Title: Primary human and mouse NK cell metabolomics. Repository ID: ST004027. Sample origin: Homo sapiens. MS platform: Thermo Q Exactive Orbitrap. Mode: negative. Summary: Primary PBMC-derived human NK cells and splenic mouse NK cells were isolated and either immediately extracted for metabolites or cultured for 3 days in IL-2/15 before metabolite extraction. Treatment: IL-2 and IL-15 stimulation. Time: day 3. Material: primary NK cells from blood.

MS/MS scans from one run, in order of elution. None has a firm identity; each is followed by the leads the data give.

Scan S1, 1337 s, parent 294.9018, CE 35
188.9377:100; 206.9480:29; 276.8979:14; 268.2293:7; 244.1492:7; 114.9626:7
Reads as inorganic or metal-containing ion. Estimated probability 0.80. The spectrum may be mixed.

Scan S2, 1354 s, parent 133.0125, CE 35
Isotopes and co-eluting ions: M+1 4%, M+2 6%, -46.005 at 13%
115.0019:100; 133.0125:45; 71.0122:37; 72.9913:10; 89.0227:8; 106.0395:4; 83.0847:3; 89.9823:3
Mass differences fit H2O to 115.0019, C2H4O2 to 72.9913.

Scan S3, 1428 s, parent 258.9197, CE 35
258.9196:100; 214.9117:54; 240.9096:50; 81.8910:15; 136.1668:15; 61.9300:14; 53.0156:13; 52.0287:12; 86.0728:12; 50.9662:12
Reads as inorganic or metal-containing ion. Estimated probability 0.65.

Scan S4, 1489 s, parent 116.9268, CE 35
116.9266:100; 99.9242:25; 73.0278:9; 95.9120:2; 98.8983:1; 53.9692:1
Reads as inorganic or metal-containing ion. Estimated probability 0.65.

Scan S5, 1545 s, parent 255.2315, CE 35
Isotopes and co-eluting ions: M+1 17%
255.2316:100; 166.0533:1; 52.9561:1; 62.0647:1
Best ion formula, uncertain: C16H31O2-.

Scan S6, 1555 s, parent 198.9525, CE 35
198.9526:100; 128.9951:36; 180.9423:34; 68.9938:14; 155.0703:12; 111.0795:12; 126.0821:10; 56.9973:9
Mass differences fit H2O to 180.9423. Small ions: 56.9973 C2HO2-. The spectrum may be mixed.

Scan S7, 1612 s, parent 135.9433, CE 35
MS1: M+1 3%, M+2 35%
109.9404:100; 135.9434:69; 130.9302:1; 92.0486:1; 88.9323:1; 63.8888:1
Reads as inorganic or metal-containing ion. Estimated probability 0.65.

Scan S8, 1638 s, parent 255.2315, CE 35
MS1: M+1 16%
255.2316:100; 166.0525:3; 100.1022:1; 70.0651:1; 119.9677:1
Best ion formula, uncertain: C16H31O2-.

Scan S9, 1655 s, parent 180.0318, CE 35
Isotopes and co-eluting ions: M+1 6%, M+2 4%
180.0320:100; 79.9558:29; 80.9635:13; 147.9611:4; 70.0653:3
Reads as inorganic or metal-containing ion. Estimated probability 0.65.

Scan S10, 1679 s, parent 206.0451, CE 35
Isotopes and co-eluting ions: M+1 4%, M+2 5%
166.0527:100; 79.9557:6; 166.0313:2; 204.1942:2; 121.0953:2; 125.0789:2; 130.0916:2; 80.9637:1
Ranked ion formulas (unconfirmed): C10H8NO4- (score 0.90, explains 49%). Top candidate: [M-H]- of C10H9NO4.
